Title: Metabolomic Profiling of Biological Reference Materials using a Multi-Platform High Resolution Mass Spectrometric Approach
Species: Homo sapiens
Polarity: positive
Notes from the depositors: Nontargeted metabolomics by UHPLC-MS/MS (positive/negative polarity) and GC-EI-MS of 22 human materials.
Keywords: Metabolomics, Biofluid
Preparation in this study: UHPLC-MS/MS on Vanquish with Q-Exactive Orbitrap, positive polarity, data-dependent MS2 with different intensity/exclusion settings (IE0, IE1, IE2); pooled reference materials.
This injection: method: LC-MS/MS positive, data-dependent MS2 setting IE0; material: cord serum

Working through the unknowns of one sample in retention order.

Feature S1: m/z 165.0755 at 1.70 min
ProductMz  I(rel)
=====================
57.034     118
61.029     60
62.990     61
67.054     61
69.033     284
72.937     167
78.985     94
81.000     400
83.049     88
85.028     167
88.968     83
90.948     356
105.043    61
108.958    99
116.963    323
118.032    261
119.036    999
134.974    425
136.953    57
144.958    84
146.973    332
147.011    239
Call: Likely formula C6H12O5 ([M+H]+, ion C6H13O5+).

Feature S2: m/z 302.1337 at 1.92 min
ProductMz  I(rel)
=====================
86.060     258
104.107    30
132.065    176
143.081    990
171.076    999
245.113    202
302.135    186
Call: Likely NCC(=O)N1CC(O)CC1C(=O)N1CC(O)CC1C(=O)O or a close isomer (C12H19N3O6, [M+H]+). Class: Carboxylic acids and derivatives. Estimated probability 0.72.
Candidates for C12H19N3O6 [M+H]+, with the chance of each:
NCC(=O)N1CC(O)CC1C(=O)N1CC(O)CC1C(=O)O: 0.72
NCC(=O)N1CC(O)CC1C(=O)N1CCC(O)C1C(=O)O: 0.03
not listed: 0.25

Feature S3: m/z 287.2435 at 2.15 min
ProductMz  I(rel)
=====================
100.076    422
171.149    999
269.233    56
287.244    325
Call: [M+H]+ of C14H30N4O2, probably N1,N12-Diacetylspermine, CC(=O)NCCCNCCCCNCCCNC(C)=O. Class: Carboximidic acids and derivatives. Estimated probability 0.72.
Candidates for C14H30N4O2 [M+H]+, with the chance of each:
N1,N12-Diacetylspermine, CC(=O)NCCCNCCCCNCCCNC(C)=O: 0.72
not listed: 0.28

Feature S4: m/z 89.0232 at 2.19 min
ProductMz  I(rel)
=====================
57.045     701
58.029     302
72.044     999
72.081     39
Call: Ion formula C3H5O3+; adduct and structure open. Some main peaks are unassigned, so the spectrum may be mixed.

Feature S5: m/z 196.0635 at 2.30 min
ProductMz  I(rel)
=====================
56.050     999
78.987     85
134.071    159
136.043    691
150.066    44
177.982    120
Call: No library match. Ranked ion formulas (unconfirmed): C6H14NO4S+ (score 0.80, explains 56%). Top candidate: [M+H]+ of C6H13NO4S. Precursor loses C2H4O2 to 136.043. By mass alone: 56.050 C3H6N+.

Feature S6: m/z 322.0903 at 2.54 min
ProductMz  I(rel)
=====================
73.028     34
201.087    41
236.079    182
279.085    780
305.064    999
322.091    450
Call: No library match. No confident formula. Precursor loses NH3 to 305.064, HNCO to 279.085.

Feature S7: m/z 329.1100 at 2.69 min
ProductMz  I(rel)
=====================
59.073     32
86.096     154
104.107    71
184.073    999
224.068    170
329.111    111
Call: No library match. Ranked ion formulas (unconfirmed): C15H18N2NaO5+ (score 0.24, explains 100%). By mass alone: 104.107 C5H14NO+, 86.096 C5H12N+.

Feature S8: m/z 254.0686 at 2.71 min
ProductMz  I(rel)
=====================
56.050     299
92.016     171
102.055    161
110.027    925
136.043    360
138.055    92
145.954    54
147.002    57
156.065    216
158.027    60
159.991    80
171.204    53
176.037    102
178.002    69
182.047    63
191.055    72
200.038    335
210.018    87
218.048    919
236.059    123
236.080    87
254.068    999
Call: Likely formula C8H15NO6S ([M+H]+, ion C8H16NO6S+). Class: Carboxylic acids and derivatives. A better scan would help confirm this. Estimated probability 0.85.

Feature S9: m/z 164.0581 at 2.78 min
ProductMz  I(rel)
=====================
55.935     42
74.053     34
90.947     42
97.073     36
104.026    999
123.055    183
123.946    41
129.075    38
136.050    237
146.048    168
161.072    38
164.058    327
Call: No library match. Ranked ion formulas (unconfirmed): C5H11ClN3O+ (score 0.09, explains 50%). Precursor loses H2O to 146.048. By mass alone: 123.055 C6H7N2O+.

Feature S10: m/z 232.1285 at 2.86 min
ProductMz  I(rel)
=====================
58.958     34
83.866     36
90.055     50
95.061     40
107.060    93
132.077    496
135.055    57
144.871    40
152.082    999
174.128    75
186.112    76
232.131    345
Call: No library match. Ranked ion formulas (unconfirmed): C9H18N3O4+ (score 0.75, explains 78%). Top candidate: [M+H]+ of C9H17N3O4. By mass alone: 90.055 C3H8NO2+.

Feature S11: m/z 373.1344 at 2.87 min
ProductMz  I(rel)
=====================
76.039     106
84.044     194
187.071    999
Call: Possibly a dimer of the ion at 187.071. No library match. Ranked ion formulas (unconfirmed): C14H21N4O8+ (score 0.41, explains 93%). By mass alone: 84.044 C4H6NO+, 76.039 C2H6NO2+.

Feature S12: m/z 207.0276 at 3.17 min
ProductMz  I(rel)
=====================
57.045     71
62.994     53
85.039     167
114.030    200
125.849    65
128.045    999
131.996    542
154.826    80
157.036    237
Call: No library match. Ranked ion formulas (unconfirmed): C4H8N4O4P+ (score 0.25, explains 81%); C5H8ClN4O3+ (score 0.12, explains 81%). Precursor loses C2H5NO2 to 131.996. By mass alone: 85.039 C3H5N2O+, 57.045 C2H5N2+.

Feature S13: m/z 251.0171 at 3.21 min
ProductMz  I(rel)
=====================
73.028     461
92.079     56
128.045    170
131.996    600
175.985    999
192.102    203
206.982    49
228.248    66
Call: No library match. Ranked ion formulas (unconfirmed): C5H8N4O6P+ (score 0.43, explains 71%). Precursor loses C2H5NO2 to 175.985. By mass alone: 73.028 C3H5O2+.

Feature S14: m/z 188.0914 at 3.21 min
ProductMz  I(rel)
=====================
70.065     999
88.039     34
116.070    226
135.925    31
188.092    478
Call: Likely formula C8H13NO4 ([M+H]+, ion C8H14NO4+). A better scan would help confirm this. Estimated probability 0.87.

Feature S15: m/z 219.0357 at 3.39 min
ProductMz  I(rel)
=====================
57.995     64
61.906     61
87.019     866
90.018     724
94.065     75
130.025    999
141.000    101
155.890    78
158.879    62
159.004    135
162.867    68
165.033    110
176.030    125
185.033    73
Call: Likely formula C5H6N4O6 ([M+H]+, ion C5H7N4O6+). Class: Carboxylic acids and derivatives. Estimated probability 0.82.
Candidates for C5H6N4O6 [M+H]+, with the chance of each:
NC(=O)NC(=O)NC(=O)NC(=O)C(=O)O (in silico): 0.14
not listed: 0.86
